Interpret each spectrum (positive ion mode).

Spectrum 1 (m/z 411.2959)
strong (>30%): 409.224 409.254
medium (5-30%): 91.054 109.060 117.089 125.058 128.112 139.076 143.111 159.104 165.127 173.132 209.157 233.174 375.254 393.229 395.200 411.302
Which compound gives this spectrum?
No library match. No formula scored well. Fragments with one fitting formula: 173.132 C13H17+, 139.076 C8H11O2+, 91.054 C7H7+. Eluted at 3.6 min.

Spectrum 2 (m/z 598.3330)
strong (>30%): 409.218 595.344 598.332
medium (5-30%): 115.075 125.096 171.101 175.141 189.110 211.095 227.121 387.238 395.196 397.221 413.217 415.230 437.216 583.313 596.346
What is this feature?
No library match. No formula scored well. Fragments with one fitting formula: 125.096 C8H13O+, 115.075 C6H11O2+. Eluted at 5.0 min.

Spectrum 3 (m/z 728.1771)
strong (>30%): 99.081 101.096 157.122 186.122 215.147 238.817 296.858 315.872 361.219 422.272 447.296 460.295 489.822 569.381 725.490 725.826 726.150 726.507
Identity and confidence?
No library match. No formula scored well. Fragments with one fitting formula: 157.122 C9H17O2+, 101.096 C6H13O+, 99.081 C6H11O+. Eluted at 9.8 min.

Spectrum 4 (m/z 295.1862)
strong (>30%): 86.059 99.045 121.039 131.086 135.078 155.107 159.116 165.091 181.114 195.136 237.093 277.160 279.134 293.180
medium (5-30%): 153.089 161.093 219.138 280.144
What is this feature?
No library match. No formula scored well. Eluted at 3.0 min.

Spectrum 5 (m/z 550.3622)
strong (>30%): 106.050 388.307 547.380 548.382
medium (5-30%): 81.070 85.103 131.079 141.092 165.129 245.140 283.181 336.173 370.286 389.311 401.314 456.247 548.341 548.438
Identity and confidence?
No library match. No formula scored well. Fragments with one fitting formula: 106.050 C3H8NO3+, 81.070 C6H9+. Eluted at 6.0 min.

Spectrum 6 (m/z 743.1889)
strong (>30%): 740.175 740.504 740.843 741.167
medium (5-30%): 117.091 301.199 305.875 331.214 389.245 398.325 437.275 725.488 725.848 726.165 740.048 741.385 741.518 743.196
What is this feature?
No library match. No formula scored well. Fragments with one fitting formula: 117.091 C6H13O2+. Eluted at 10.5 min.

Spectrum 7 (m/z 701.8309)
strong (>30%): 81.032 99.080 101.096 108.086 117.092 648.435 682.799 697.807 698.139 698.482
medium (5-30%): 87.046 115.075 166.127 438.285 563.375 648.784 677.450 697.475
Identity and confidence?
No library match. No formula scored well. Fragments with one fitting formula: 115.075 C6H11O2+, 101.096 C6H13O+. Eluted at 9.5 min.

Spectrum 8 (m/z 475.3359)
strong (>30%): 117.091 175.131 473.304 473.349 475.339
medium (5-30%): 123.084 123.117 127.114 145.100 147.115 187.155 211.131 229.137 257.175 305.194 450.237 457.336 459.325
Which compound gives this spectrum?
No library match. No formula scored well. Fragments with one fitting formula: 123.117 C9H15+, 117.091 C6H13O2+. Eluted at 5.6 min.

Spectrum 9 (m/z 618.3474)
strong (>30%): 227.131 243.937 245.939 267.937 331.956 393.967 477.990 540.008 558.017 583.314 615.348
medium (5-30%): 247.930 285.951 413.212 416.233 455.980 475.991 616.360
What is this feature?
Tentative composition C26H48N7O10+. The call may need more than this one scan. Much of the strong signal is not assigned to this ion. Eluted at 4.9 min.

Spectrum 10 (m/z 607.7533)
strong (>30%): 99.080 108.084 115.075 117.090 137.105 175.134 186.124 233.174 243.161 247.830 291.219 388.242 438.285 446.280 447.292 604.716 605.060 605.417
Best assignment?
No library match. No formula scored well. Fragments with one fitting formula: 99.080 C6H11O+. Eluted at 8.5 min.

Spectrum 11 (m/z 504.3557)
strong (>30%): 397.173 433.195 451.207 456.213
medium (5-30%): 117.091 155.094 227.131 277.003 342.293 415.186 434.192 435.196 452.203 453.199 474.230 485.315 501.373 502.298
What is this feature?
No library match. No formula scored well. Fragments with one fitting formula: 117.091 C6H13O2+. Eluted at 5.9 min.

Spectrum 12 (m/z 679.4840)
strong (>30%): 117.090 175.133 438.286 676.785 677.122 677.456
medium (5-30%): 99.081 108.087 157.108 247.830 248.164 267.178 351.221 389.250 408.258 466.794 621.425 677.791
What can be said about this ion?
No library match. No formula scored well. Fragments with one fitting formula: 157.108 C6H13N4O+, 99.081 C6H11O+. Eluted at 9.6 min.
